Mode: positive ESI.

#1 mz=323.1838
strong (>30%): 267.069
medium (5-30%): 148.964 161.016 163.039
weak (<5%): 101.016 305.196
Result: Ion formula probably C18H27O5+. A better scan would help confirm this. Much of the strong signal is not assigned to this ion. Retention time: 10.6 min.

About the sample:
Species: Homo sapiens
Instrument: LTQ Orbitrap Velos
Preparation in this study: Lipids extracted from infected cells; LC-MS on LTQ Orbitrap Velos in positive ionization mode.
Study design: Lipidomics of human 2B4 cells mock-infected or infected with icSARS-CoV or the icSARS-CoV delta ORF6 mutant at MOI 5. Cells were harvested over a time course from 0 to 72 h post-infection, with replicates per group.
Sample metadata: time: 72 h post-infection; strain: 2B4; method: lipidomics, positive ionization, LTQ Orbitrap Velos; treatment: icSARS-CoV infection; dose: MOI 5; material: cells
Project: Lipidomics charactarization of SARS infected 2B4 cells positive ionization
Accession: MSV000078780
